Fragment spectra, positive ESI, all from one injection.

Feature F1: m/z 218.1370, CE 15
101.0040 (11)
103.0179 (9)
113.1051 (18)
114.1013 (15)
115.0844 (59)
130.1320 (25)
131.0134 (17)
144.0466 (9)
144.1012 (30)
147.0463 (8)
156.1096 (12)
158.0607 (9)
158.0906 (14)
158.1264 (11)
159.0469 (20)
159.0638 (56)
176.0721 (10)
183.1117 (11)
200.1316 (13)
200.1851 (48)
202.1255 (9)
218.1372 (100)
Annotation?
Fragment formulas: 159.0638 C7H11O4+, 144.1012 C7H14NO2+. Best ion formula, uncertain: C10H20NO4+. Retention 328 s.

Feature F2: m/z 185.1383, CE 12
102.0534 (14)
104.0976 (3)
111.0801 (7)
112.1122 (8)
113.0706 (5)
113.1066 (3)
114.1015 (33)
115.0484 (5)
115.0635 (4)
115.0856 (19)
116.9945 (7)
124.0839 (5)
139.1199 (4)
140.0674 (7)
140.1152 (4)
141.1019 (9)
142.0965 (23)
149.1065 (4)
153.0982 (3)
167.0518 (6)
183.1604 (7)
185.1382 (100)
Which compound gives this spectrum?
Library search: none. Candidate ion formulas, none certain: C8H17N4O+, score 0.16. By mass alone: 142.0965 C6H12N3O+, 115.0856 C5H11N2O+, 114.1015 C5H12N3+, 113.1066 C6H13N2+. Retention 317 s.

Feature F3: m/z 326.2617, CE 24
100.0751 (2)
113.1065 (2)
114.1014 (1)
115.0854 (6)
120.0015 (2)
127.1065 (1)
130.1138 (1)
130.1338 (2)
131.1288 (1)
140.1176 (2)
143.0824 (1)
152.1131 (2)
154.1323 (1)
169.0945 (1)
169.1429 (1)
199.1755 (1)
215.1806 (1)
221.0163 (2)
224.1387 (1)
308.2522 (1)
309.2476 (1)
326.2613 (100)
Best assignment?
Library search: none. No formula scored well. Losses from the precursor: H2O to 308.2522. By mass alone: 154.1323 C8H16N3+, 115.0854 C5H11N2O+, 114.1014 C5H12N3+, 113.1065 C6H13N2+, 100.0751 C5H10NO+. Retention 347 s.

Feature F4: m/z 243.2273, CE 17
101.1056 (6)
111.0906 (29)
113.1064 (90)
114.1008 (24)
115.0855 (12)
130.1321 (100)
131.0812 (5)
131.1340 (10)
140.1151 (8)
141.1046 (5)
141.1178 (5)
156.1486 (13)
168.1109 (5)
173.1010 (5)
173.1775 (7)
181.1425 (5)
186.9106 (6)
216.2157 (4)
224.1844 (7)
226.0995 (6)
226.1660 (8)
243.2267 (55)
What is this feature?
Fragment formulas: 130.1321 C6H16N3+, 114.1008 C5H12N3+, 113.1064 C6H13N2+, 111.0906 C6H11N2+. Best ion formula, uncertain: C11H27N6+. Retention 351 s.
Possible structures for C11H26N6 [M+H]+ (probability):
  N#CCCNCCNCCNCCNCCN, p=0.39
  none of these, p=0.61

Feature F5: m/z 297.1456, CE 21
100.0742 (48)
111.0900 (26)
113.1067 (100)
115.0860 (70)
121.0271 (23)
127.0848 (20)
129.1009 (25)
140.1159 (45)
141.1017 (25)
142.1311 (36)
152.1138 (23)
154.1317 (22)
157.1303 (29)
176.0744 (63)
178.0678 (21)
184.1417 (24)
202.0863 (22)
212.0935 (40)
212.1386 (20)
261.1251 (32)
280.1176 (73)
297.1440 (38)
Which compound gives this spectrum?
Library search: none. No formula scored well. Losses from the precursor: 2 H2O to 261.1251. By mass alone: 129.1009 C6H13N2O+, 121.0271 C7H5O2+, 115.0860 C5H11N2O+, 113.1067 C6H13N2+. Retention 322 s.

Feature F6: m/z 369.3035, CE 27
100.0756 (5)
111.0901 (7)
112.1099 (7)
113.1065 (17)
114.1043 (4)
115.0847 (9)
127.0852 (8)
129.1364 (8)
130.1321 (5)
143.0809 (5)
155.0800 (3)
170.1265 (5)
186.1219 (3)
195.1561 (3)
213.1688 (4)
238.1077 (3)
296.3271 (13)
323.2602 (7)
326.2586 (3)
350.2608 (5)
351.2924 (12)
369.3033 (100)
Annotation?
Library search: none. No formula scored well. Losses from the precursor: H2O to 351.2924. By mass alone: 155.0800 C7H11N2O2+, 127.0852 C6H11N2O+, 113.1065 C6H13N2+. Retention 352 s.

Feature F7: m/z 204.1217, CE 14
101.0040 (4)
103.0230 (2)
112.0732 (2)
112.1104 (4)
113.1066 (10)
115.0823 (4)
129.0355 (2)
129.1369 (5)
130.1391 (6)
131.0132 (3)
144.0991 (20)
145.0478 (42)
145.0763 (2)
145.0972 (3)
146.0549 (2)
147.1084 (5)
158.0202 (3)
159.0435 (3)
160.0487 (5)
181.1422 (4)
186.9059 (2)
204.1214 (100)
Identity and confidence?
Peaks explained: 145.0478 C6H9O4+, 112.1104 C7H14N+. Best ion formula, uncertain: C9H18NO4+. Retention 351 s.

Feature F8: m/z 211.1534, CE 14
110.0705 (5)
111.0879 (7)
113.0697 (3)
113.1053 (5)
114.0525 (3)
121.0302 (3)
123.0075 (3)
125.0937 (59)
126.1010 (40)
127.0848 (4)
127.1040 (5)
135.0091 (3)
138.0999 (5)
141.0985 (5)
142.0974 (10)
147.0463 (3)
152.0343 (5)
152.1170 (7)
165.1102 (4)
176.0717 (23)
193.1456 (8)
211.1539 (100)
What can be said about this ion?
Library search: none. No formula scored well. By mass alone: 152.1170 C8H14N3+, 113.0697 C5H9N2O+, 110.0705 C5H8N3+. Retention 303 s.

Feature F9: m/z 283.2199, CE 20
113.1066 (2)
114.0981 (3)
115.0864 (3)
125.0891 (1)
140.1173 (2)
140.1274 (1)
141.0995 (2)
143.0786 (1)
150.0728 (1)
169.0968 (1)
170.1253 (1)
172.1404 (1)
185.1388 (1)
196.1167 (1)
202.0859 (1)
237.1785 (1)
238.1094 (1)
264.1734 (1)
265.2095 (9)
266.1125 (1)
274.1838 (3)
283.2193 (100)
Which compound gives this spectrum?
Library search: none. No formula scored well. Losses from the precursor: H2O to 265.2095, C2H6O to 237.1785. By mass alone: 113.1066 C6H13N2+. Retention 348 s.

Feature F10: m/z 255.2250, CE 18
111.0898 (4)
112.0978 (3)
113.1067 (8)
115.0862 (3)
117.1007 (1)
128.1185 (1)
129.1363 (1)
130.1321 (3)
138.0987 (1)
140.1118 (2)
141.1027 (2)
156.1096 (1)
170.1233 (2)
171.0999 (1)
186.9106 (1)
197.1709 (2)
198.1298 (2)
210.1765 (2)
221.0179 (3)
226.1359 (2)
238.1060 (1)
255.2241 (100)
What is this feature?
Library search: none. No formula scored well. Retention 348 s.

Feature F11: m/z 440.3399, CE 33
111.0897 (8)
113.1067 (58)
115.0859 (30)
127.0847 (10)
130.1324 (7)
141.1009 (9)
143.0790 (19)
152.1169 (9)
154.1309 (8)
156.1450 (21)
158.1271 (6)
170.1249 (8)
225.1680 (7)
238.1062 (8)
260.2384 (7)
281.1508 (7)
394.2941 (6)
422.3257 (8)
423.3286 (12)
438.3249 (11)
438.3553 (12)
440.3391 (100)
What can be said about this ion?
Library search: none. No formula scored well. By mass alone: 152.1169 C8H14N3+, 141.1009 C7H13N2O+, 130.1324 C6H16N3+, 115.0859 C5H11N2O+, 113.1067 C6H13N2+. Retention 351 s.

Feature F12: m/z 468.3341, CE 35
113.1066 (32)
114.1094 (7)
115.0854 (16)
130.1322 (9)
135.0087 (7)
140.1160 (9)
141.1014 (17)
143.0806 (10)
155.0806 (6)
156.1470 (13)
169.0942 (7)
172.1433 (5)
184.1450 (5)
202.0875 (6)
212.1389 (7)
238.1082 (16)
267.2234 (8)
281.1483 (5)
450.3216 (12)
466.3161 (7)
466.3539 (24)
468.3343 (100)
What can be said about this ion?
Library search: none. No formula scored well. By mass alone: 155.0806 C7H11N2O2+, 143.0806 C6H11N2O2+, 141.1014 C7H13N2O+, 115.0854 C5H11N2O+, 113.1066 C6H13N2+. Retention 352 s.

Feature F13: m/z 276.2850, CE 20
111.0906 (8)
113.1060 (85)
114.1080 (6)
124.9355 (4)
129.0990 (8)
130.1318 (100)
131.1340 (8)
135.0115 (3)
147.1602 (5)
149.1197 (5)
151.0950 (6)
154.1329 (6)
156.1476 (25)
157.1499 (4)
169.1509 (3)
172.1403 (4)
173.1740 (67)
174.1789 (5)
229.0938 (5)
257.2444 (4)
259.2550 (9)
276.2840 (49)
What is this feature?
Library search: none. No formula scored well. Retention 356 s.

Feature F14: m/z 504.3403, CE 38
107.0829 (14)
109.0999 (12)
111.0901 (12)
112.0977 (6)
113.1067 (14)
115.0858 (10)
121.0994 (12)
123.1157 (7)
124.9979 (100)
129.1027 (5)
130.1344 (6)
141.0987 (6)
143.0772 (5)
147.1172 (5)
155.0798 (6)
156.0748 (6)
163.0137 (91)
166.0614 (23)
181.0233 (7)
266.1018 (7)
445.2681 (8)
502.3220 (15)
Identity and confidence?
Best ion formula, uncertain: C26H51NO6P+. Another ion of the same compound would help confirm this. Retention 279 s.

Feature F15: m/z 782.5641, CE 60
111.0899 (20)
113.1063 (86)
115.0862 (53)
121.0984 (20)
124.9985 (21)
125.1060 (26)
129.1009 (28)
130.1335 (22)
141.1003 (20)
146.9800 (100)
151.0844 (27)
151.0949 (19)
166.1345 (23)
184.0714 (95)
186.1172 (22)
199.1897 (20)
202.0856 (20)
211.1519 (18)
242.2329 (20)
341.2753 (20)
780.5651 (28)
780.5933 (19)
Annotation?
The ion is C44H81NO8P+. This scan alone may not settle the call. Retention 333 s.

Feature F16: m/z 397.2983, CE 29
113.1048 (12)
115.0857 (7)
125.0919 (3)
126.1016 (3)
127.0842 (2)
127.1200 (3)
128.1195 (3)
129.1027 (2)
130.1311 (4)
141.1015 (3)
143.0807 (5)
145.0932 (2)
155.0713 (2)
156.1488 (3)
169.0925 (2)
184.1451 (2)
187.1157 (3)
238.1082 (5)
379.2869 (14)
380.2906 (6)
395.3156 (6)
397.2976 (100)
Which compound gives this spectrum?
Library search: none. No formula scored well. Losses from the precursor: H2O to 379.2869. By mass alone: 143.0807 C6H11N2O2+, 141.1015 C7H13N2O+, 126.1016 C6H12N3+, 115.0857 C5H11N2O+. Retention 348 s.

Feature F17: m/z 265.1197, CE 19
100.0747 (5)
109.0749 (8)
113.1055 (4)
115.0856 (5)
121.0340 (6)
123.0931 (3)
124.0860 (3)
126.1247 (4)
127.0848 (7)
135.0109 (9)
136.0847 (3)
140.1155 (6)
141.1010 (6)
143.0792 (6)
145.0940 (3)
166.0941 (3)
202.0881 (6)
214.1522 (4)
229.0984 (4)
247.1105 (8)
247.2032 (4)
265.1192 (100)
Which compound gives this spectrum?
The ion is C18H17O2+. This scan alone may not settle the call. Retention 314 s.

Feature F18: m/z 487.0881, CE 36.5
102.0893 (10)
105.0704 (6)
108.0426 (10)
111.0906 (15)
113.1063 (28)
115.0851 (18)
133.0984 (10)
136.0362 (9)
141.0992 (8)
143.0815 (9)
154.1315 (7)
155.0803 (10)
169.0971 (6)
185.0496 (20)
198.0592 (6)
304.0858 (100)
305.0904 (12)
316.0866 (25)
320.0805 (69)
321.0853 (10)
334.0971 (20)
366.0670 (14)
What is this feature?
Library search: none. No formula scored well. By mass alone: 155.0803 C7H11N2O2+, 113.1063 C6H13N2+, 111.0906 C6H11N2+. Retention 325 s.

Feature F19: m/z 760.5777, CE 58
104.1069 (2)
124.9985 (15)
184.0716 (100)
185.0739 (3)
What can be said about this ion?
Peaks explained: 184.0716 C5H15NO4P+, 124.9985 C2H6O4P+. Ion C42H83NO8P+, likely [M+H]+ of C42H82NO8P; structure open. Likely class: Glycerophospholipids. Retention 302 s.

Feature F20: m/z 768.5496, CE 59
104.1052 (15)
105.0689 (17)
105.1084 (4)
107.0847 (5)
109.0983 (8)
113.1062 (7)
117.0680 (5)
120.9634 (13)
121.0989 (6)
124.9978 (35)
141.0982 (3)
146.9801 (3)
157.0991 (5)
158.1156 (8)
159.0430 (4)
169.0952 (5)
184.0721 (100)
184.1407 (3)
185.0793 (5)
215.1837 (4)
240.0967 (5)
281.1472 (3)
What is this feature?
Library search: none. No formula scored well. By mass alone: 113.1062 C6H13N2+, 107.0847 C8H11+, 105.0689 C8H9+. Retention 270 s.

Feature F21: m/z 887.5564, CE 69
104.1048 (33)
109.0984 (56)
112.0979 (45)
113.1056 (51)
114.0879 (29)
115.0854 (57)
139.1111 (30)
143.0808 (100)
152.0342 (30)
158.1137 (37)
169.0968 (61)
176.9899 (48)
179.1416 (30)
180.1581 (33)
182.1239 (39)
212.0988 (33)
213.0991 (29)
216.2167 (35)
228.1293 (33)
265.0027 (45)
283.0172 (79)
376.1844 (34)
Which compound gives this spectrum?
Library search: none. No formula scored well. By mass alone: 115.0854 C5H11N2O+. Retention 330 s.

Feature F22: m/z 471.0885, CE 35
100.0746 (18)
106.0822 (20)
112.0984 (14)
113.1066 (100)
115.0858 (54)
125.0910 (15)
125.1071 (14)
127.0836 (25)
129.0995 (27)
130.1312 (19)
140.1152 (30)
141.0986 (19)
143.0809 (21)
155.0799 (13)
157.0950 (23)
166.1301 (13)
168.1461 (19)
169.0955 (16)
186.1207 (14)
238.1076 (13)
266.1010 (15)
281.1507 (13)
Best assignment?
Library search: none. No formula scored well. By mass alone: 169.0955 C8H13N2O2+, 155.0799 C7H11N2O2+, 115.0858 C5H11N2O+, 113.1066 C6H13N2+, 100.0746 C5H10NO+. Retention 313 s.

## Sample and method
Organism: Homo sapiens
Mass spectrometer: Agilent 6550 QTOF
Sample: material: follicular fluid; method: HILIC positive mode; fertility status: Control; sample source: Follicular fluid
Study: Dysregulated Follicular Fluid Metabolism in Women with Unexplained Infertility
